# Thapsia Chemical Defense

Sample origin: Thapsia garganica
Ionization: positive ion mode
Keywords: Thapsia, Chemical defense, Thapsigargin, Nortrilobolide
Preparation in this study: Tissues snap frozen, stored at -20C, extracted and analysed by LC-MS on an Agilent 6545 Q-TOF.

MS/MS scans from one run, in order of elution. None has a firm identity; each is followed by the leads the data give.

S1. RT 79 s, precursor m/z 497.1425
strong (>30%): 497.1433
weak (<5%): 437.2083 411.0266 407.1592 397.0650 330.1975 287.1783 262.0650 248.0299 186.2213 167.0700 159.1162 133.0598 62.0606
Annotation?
Fragments with one fitting formula: 159.1162 C12H15+, 62.0606 C2H8NO+.

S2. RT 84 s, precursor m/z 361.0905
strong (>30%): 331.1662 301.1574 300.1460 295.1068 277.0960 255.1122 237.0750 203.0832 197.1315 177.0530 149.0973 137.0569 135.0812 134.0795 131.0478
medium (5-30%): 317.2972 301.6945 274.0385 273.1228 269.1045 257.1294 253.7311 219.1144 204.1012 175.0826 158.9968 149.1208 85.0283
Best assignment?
Fragments with one fitting formula: 135.0812 C9H11O+, 85.0283 C4H5O2+.

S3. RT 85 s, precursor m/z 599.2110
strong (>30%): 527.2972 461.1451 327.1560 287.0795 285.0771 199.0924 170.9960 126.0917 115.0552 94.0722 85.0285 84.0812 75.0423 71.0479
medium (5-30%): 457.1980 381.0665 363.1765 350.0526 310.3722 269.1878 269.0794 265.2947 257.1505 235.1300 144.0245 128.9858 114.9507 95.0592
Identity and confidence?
Fragments with one fitting formula: 126.0917 C7H12NO+, 85.0285 C4H5O2+, 84.0812 C5H10N+.

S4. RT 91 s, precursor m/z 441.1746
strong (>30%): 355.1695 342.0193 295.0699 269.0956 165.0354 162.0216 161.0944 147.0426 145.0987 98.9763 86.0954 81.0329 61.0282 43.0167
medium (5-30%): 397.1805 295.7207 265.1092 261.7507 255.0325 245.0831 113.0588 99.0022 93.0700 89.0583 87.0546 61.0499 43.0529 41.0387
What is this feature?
Fragments with one fitting formula: 93.0700 C7H9+, 87.0546 C3H7N2O+, 86.0954 C5H12N+, 61.0282 C2H5O2+, 41.0387 C3H5+.

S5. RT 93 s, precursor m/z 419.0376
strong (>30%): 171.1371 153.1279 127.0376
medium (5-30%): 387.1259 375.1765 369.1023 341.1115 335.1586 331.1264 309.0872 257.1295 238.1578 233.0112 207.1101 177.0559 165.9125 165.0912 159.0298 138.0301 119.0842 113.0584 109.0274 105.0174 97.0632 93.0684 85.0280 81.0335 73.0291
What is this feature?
Fragments with one fitting formula: 153.1279 C10H17O+, 105.0174 C3H5O4+, 85.0280 C4H5O2+, 73.0291 C3H5O2+.

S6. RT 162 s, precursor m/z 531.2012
strong (>30%): 531.1996 [precursor] 343.1306 265.0613 [C15H14KO2+]
medium (5-30%): 431.1476 [C21H28KO7+] 371.1240 [C19H24KO5+] 283.1099 283.0732 255.0958 255.0793 195.0769 [C9H16KO2+] 195.0567 [C12H12K+]
weak (<5%): 471.1705 374.1562 343.2256 295.0997 231.1017 [C14H15O3+] 199.0281 157.1021 127.0151 126.9777 98.9844 [C2H4KO2+]
What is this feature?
Ion formula probably C26H36KO9+. This ion alone may not settle the call.

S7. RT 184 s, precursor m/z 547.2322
strong (>30%): 83.0489 [C5H7O+] 55.0538 [C4H7+]
medium (5-30%): 292.8829 237.0782 231.1038 213.0885 [C9H18KO3+] 205.0835 190.0923 189.0892 187.0755 [C12H11O2+] 177.1262 [C12H17O+] 159.0784 159.0308 157.1020 157.0623 [C6H14KO2+] 156.0897 153.0693 [C12H9+] 143.0842 141.0201 135.0426 128.0612 [C10H8+•] 97.0636 95.0854 [C7H11+] 83.0833 67.0535 [C5H7+] 60.0443
weak (<5%): 313.0885 311.1932
Which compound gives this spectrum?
Ion formula probably C27H40KO9+. This ion alone may not settle the call.

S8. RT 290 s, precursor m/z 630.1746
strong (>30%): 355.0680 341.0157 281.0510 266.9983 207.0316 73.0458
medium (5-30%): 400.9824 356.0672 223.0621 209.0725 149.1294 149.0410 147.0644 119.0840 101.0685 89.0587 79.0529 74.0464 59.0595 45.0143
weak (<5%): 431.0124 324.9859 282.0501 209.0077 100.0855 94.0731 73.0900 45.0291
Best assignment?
Fragments with one fitting formula: 89.0587 C4H9O2+, 59.0595 C2H7N2+.
